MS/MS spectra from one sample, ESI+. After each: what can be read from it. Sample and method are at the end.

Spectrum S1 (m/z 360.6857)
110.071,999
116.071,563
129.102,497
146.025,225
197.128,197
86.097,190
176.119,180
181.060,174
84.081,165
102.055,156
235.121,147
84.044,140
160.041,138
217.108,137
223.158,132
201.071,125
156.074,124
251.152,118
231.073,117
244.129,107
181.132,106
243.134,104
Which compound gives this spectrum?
Fragments with one fitting formula: 116.071 C5H10NO2+, 102.055 C4H8NO2+, 86.097 C5H12N+, 84.081 C5H10N+. Commonly read as 86.097 (leucine or isoleucine immonium), 84.081 (lysine or pipecolate immonium), though other structures fit. tR 76 s.

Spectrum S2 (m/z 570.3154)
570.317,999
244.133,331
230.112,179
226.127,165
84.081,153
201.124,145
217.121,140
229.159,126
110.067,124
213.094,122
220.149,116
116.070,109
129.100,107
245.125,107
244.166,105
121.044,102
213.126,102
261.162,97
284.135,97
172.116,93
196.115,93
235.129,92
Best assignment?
Fragments with one fitting formula: 116.070 C5H10NO2+, 84.081 C5H10N+. Commonly read as 84.081 (lysine or pipecolate immonium), though other structures fit. tR 196 s.

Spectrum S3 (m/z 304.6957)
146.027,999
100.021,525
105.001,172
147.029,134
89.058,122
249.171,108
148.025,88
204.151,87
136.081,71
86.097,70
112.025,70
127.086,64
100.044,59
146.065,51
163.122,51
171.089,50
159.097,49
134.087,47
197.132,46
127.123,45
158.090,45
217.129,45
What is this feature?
Fragments with one fitting formula: 89.058 C4H9O2+, 86.097 C5H12N+. tR 200 s.

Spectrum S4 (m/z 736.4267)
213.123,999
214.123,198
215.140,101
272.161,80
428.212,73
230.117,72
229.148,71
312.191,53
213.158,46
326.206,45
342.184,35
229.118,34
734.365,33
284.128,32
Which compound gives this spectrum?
Not annotated. tR 227 s.

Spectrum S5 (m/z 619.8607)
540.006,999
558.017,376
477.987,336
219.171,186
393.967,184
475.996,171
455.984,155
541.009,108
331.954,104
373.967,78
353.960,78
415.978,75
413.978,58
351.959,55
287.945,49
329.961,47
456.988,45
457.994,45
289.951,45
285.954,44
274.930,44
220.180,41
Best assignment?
Reads as inorganic or metal-containing ion. (p = 0.80). tR 680 s.

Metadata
Instrument: maXis
Time: 3 h
Setting: bioreactor
Study: Bile Acid Bioreactor Samples
